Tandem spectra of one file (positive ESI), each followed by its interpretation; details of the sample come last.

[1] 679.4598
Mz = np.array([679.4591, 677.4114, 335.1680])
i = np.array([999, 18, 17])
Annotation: Ion formula C33H68NaO12+; adduct and structure open. This ion alone may not settle the call. Elutes at 8.1 min.

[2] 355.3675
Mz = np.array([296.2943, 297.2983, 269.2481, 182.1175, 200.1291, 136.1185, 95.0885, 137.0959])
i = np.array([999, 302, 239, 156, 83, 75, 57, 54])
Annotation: Neutral losses: C3H9N to 296.2943. Ion C22H47N2O+, likely [M]+ of C22H47N2O; structure open. Class: Fatty Acyls. Elutes at 7.9 min.
Chance of each structure for C22H47N2O [M]+: 3-(hexadecanoylamino)propyl-trimethylazanium, CCCCCCCCCCCCCCCC(=O)NCCC[N+](C)(C)C, p=0.50 | not listed, p=0.50

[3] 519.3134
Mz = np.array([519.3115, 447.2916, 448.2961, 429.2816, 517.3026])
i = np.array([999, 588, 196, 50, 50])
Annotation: Ion C24H48NaO10+, likely [M+Na]+ of C24H48O10; structure open. Class: Carboxylic acids and derivatives. A better scan would help confirm this. Elutes at 5.8 min.
Chance of each structure for C24H48O10 [M+Na]+: CC(O)COC(C)COC(C)COC(C)COC(C)COC(C)COC(C)COCCC(=O)O, p=0.16 | CC(O)COC(C)COC(C)COC(C)COC(C)COC(C)COC(C)COC(C)C(=O)O (in silico), p=0.03 | not listed, p=0.81

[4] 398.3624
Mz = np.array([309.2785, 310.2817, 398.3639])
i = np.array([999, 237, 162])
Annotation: Ion formula C24H48NO3+; adduct and structure open. Class: Fatty Acyls. A better scan would help confirm this. Elutes at 8.5 min.
Chance of each structure for C24H48NO3 [M]+: CCCCCCCCC=CCCCCCCCC(=O)OCC[N+](C)(C)CCO, p=0.18 | not listed, p=0.82

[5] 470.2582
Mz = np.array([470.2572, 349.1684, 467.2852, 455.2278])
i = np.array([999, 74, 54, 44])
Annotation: Tentative composition C33H32N3+. Elutes at 7.8 min.

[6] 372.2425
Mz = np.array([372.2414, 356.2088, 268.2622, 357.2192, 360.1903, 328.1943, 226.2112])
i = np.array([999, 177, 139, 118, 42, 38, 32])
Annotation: [M]+ of C25H30N3, probably Gentian violet cation, CN(C)c1ccc(C(=C2C=CC(=[N+](C)C)C=C2)c2ccc(N(C)C)cc2)cc1. A better scan would help confirm this. Elutes at 7.1 min.
Chance of each structure: Gentian violet cation, CN(C)c1ccc(C(=C2C=CC(=[N+](C)C)C=C2)c2ccc(N(C)C)cc2)cc1 as [M]+, p=0.77 | methylrosaniline, CN(C)c1ccc(C(O)(c2ccc(N(C)C)cc2)c2ccc(N(C)C)cc2)cc1 as [M+H-H2O]+, p=0.04 | not listed, p=0.19

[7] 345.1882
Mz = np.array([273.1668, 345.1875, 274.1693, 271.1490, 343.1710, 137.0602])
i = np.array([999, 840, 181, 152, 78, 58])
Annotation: Tentatively CCCCOCCOCCOCCOCCOCCC(=O)O or a related isomer (C15H30O7, [M+Na]+). Elutes at 4.5 min.
Chance of each structure for C15H30O7 [M+Na]+: CCCCOCCOCCOCCOCCOCCC(=O)O, p=0.41 | not listed, p=0.59

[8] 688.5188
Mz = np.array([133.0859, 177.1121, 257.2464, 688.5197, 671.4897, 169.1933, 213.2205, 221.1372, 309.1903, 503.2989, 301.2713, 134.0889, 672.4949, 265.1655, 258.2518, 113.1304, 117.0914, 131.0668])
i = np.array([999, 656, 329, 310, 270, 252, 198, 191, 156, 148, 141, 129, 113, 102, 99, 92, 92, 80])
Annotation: Neutral losses: NH3 to 671.4897. Tentatively CCCCCCCCCCCCOCCOCCOCCOCCOCCOCCOCCOCCOCCOCCOCCO or a related isomer (C34H70O12, [M+NH4]+). Class: Organooxygen compounds. Elutes at 8.6 min.
Chance of each structure for C34H70O12 [M+NH4]+: CCCCCCCCCCCCOCCOCCOCCOCCOCCOCCOCCOCCOCCOCCOCCO, p=0.61 | not listed, p=0.39

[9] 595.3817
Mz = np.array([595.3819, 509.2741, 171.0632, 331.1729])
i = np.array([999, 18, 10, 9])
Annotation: Ion formula C33H55O9+; adduct and structure open. A better scan would help confirm this. Elutes at 8.4 min.
Chance of each structure for C33H54O9 [M+H]+: CC(C)CCC(O)C(C)C1C(OC2OC(CO)C(O)C(O)C2O)CC2C3CC=C4CC(O)CCC4(C)C3CC(=O)C21C, p=0.30 | not listed, p=0.70

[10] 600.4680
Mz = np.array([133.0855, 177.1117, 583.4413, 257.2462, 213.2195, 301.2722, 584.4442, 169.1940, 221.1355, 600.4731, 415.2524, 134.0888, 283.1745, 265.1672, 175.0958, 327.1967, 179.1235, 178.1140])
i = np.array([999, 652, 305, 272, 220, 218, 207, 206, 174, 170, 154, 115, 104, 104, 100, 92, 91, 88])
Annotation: Neutral losses: NH3 to 583.4413. Tentatively Polidocanol, CCCCCCCCCCCCOCCOCCOCCOCCOCCOCCOCCOCCOCCO or a related isomer (C30H62O10, [M+NH4]+). Class: Organooxygen compounds. Elutes at 8.6 min.
Chance of each structure for C30H62O10 [M+NH4]+: Polidocanol, CCCCCCCCCCCCOCCOCCOCCOCCOCCOCCOCCOCCOCCO, p=0.58 | not listed, p=0.42

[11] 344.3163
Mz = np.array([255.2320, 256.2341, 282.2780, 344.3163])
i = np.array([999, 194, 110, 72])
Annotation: Tentative composition C20H42NO3+. Elutes at 7.6 min.

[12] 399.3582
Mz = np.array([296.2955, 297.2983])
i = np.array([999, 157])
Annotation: [M+H]+ of C23H46N2O3; probably pendecamaine, CCCCCCCCCCCCCCCC(=O)NCCC[N+](C)(C)CC(=O)[O-] or a near isomer. Elutes at 7.7 min.
Chance of each structure for C23H46N2O3 [M+H]+: pendecamaine, CCCCCCCCCCCCCCCC(=O)NCCC[N+](C)(C)CC(=O)[O-], p=0.80 | not listed, p=0.20

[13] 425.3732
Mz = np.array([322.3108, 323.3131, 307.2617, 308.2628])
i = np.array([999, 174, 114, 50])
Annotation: Tentatively CCCCCCCCC=CCCCCCCCC(=O)NCCC[N+](C)(C)CC(=O)[O-] or a related isomer (C25H48N2O3, [M+H]+). Elutes at 8.0 min.
Chance of each structure for C25H48N2O3 [M+H]+: CCCCCCCCC=CCCCCCCCC(=O)NCCC[N+](C)(C)CC(=O)[O-], p=0.69 | not listed, p=0.31

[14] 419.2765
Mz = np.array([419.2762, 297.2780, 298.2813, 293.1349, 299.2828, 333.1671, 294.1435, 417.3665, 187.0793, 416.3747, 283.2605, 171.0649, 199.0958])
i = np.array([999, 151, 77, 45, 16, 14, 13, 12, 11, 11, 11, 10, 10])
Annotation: Tentative composition C23H40NaO5+. This ion alone may not settle the call. Elutes at 8.5 min.

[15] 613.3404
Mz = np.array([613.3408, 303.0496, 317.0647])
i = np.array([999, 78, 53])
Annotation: Ion formula C26H54NaO14+; adduct and structure open. This ion alone may not settle the call. Elutes at 4.0 min.

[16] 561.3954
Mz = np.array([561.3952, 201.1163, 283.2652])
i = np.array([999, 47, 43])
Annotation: Tentative composition C28H58NaO9+. This ion alone may not settle the call. Elutes at 8.6 min.

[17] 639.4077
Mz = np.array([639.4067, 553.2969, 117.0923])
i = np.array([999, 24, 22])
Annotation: [M+Na]+ of C33H60O10; probably Nonoxynol-9, CCCCCCCCCc1ccc(OCCOCCOCCOCCOCCOCCOCCOCCOCCO)cc1 or a near isomer. A better scan would help confirm this. Elutes at 8.4 min.
Chance of each structure for C33H60O10 [M+Na]+: Nonoxynol-9, CCCCCCCCCc1ccc(OCCOCCOCCOCCOCCOCCOCCOCCOCCO)cc1, p=0.36 | CCCCCCCCCc1ccccc1OCCOCCOCCOCCOCCOCCOCCOCCOCCO, p=0.04 | not listed, p=0.60

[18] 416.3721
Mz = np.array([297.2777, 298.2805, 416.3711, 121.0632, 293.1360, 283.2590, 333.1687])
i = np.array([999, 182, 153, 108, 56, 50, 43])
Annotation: Ion formula C24H50NO4+; adduct and structure open. A better scan would help confirm this. Elutes at 8.5 min.

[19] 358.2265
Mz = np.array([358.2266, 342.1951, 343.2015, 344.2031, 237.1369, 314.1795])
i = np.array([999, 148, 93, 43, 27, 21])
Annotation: Tentatively CNc1ccc(C(=C2C=CC(=[N+](C)C)C=C2)c2ccc(N(C)C)cc2)cc1 (C24H28N3, [M]+). Class: Benzene and substituted derivatives. Elutes at 6.7 min.
Chance of each structure for C24H28N3 [M]+: CNc1ccc(C(=C2C=CC(=[N+](C)C)C=C2)c2ccc(N(C)C)cc2)cc1, p=0.59 | not listed, p=0.41

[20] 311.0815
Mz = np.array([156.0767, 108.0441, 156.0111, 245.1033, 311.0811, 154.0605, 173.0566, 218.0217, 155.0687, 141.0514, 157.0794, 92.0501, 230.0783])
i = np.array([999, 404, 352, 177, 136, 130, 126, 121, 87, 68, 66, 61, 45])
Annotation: [M+H]+ of C12H14N4O4S, probably Sulfadimethoxine, COc1cc(NS(=O)(=O)c2ccc(N)cc2)nc(OC)n1. Class: Benzene and substituted derivatives. Elutes at 4.7 min.
Chance of each structure for C12H14N4O4S [M+H]+: Sulfadimethoxine, COc1cc(NS(=O)(=O)c2ccc(N)cc2)nc(OC)n1, p=0.78 | sulphamoprine, COc1cc(OC)nc(NS(=O)(=O)c2ccc(N)cc2)n1, p=0.09 | Sulfadoxine, COc1ncnc(NS(=O)(=O)c2ccc(N)cc2)c1OC, p=0.05 | not listed, p=0.08

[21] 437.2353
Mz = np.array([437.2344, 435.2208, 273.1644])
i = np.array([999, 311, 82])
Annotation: Ion formula C18H38NaO10+; adduct and structure open. This ion alone may not settle the call. Elutes at 3.6 min.

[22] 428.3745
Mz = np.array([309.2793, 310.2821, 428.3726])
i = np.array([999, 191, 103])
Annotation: Tentatively CCCCCCCCC=CCCCCCCCC(=O)OCC[N+](C)(CCO)CCO or a related isomer (C25H50NO4, [M]+). Elutes at 8.3 min.
Chance of each structure for C25H50NO4 [M]+: CCCCCCCCC=CCCCCCCCC(=O)OCC[N+](C)(CCO)CCO, p=0.59 | not listed, p=0.41

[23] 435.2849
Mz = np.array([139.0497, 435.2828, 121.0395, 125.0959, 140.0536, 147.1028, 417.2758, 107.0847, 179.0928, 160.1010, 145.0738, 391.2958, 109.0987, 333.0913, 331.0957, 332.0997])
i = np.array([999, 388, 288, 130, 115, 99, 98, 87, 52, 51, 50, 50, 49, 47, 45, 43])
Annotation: Ion C24H39N2O5+, likely [M+H]+ of C24H38N2O5; structure open. Elutes at 6.4 min.
Chance of each structure for C24H38N2O5 [M+H]+: O=C(O)CCCCCCCCCCCCCCCCC(=O)Nc1ncccc1C(=O)O (in silico), p=0.11 | not listed, p=0.89

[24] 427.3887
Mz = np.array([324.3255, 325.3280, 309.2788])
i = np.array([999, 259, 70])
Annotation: Tentatively carboxymethyl-dimethyl-[3-(octadecanoylamino)propyl]azanium, CCCCCCCCCCCCCCCCCC(=O)NCCC[N+](C)(C)CC(=O)[O-] or a related isomer (C25H50N2O3, [M+H]+). Elutes at 8.6 min.
Chance of each structure for C25H50N2O3 [M+H]+: carboxymethyl-dimethyl-[3-(octadecanoylamino)propyl]azanium, CCCCCCCCCCCCCCCCCC(=O)NCCC[N+](C)(C)CC(=O)[O-], p=0.69 | CC(C)CCCCCCCCCCCCCCC(=O)NCCC[N+](C)(C)CC(=O)[O-], p=0.06 | not listed, p=0.25

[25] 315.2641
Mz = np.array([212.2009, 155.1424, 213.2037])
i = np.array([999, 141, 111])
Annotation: Tentatively 2-[3-(decanoylamino)propyl-dimethylazaniumyl]acetate, CCCCCCCCCC(=O)NCCC[N+](C)(C)CC(=O)[O-] (C17H34N2O3, [M+H]+). Elutes at 5.4 min.
Chance of each structure for C17H34N2O3 [M+H]+: 2-[3-(decanoylamino)propyl-dimethylazaniumyl]acetate, CCCCCCCCCC(=O)NCCC[N+](C)(C)CC(=O)[O-], p=0.54 | not listed, p=0.46

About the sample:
Organism listed for the study: Homo sapiens
Instrument: maXis
Preparation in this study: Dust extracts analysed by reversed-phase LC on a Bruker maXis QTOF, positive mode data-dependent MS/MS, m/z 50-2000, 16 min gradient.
Material: child mattress dust
Health: no asthma
Study: Mattress Dust
Accession: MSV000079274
